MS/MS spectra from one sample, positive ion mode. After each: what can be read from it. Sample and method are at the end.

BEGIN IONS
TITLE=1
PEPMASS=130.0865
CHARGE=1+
56.050 1
60.056 5
72.081 13 C4H10N+ loss of C2H2O2
84.045 7 C4H6NO+ loss of C2H6O
84.081 100 C5H10N+ loss of CH2O2
85.084 5
86.096 2
87.004 2
112.112 4
113.964 1
114.103 4
130.087 38 precursor
END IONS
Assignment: Tentatively Pipecolic acid, O=C(O)C1CCCCN1 (C6H11NO2, [M+H]+). Class: Carboxylic acids and derivatives. Confidence 0.63. Eluted at 13 s.
Ranked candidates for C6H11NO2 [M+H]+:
  Pipecolic acid, O=C(O)C1CCCCN1: 63%
  none of these: 37%

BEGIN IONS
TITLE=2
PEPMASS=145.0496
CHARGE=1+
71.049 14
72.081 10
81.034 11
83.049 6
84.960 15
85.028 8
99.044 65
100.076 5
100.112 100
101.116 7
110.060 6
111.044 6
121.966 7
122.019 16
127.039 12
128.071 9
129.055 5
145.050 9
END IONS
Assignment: Composition C6H9O4+; not identified further. Some main peaks are unassigned, so the spectrum may be mixed. Eluted at 6 s.

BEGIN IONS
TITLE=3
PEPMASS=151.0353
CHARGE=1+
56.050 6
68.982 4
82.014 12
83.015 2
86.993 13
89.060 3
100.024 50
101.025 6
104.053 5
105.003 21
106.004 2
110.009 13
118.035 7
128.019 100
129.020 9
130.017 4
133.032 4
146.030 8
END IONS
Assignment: Reads as magnesium adduct ion (MgC5H7N2O2+). Confidence 0.79. Eluted at 5 s.

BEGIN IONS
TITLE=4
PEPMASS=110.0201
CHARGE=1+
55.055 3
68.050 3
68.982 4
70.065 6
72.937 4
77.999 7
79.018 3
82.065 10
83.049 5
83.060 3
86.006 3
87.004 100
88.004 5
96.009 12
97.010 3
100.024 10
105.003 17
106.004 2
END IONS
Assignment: Reads as magnesium adduct ion (MgC2H4N3O+). Confidence 0.91. Eluted at 9 s.

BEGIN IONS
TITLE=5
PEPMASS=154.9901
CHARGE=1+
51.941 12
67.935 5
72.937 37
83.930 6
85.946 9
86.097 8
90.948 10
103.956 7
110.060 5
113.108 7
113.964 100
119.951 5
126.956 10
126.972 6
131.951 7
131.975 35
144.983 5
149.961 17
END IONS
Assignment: Likely inorganic or metal-containing ion. Confidence 0.80. Eluted at 7 s.

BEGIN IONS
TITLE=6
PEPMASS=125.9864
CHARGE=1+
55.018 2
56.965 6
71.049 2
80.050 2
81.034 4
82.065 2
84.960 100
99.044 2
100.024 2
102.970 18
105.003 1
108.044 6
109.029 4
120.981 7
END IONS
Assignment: Reads as calcium adduct ion (CaC3H4NO2+). Confidence 0.65. Eluted at 5 s.

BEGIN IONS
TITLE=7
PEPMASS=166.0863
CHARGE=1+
56.965 1
84.960 86
102.970 13
103.054 3
107.049 2
120.081 100 C8H10N+ loss of CH2O2
120.981 6
121.084 10
125.986 3
131.049 4
139.123 2
142.967 2
143.997 3
166.086 3 precursor
END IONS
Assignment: Tentatively Phenylalanine, NC(Cc1ccccc1)C(=O)O (C9H11NO2, [M+H]+). Confidence 0.50. Eluted at 5 s.
Ranked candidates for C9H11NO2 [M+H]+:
  Phenylalanine, NC(Cc1ccccc1)C(=O)O: 50%
  none of these: 50%

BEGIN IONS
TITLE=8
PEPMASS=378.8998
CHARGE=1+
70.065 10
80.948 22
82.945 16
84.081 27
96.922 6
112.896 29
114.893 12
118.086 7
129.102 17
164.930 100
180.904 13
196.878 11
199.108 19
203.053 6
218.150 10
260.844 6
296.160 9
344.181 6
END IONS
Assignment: By mass alone: 129.102 C6H13N2O+, 118.086 C5H12NO2+, 84.081 C5H10N+, 70.065 C4H8N+. Commonly read as 84.081 (lysine or pipecolate immonium), though other structures fit. Formula: undetermined. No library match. Eluted at 14 s.

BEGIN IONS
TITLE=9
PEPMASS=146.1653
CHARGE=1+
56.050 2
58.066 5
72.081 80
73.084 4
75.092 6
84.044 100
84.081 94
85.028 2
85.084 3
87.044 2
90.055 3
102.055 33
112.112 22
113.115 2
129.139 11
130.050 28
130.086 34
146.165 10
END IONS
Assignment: Composition C7H20N3+; not identified further. Some main peaks are unassigned, so the spectrum may be mixed. Eluted at 14 s.

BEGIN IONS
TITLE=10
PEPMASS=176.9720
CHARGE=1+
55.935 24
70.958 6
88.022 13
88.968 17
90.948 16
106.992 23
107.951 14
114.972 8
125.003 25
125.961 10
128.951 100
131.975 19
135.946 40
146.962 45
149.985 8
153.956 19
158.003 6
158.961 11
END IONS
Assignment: Likely inorganic or metal-containing ion. Confidence 0.80. Eluted at 6 s.

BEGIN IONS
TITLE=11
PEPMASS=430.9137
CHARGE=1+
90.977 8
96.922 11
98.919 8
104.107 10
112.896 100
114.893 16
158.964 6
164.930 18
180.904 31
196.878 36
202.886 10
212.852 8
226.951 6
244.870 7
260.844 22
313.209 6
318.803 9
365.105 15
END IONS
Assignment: Likely inorganic or metal-containing ion. Confidence 0.80. Eluted at 14 s.

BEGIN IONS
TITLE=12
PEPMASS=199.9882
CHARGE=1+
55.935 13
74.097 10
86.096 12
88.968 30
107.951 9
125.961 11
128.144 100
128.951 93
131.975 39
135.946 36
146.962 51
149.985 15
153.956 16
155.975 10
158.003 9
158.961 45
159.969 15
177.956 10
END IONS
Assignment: Likely inorganic or metal-containing ion. Confidence 0.80. Eluted at 6 s.

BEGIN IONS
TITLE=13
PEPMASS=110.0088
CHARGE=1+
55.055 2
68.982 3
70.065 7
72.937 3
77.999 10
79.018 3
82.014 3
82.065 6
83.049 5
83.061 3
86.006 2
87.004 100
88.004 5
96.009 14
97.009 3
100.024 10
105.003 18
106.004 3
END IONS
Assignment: Reads as magnesium adduct ion (MgC3H4NO2+). Confidence 0.94. Eluted at 6 s.

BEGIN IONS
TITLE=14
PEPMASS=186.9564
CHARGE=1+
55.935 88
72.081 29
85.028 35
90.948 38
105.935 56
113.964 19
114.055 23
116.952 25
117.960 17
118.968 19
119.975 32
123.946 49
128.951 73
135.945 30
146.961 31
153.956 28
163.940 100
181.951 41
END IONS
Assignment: Likely inorganic or metal-containing ion. Confidence 0.80. Eluted at 9 s.

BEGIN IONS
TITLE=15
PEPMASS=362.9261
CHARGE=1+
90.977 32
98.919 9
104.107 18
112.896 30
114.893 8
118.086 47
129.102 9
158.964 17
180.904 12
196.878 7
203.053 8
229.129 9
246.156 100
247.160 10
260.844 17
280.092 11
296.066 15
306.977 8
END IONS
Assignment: Reads as salt cluster ion (C5H5O10Na6+). A better scan would help confirm this. Confidence 0.92. Eluted at 13 s.

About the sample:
Organism or sample type: Parabacteroides goldsteinii
Mass spectrometer: Q Exactive
Preparation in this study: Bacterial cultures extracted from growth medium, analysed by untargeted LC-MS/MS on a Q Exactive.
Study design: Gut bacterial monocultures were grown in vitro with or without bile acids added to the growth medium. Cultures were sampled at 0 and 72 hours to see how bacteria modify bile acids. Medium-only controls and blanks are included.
Run details: strain: G000969835 | Parabacteroides goldsteinii CL02T12C30
Study: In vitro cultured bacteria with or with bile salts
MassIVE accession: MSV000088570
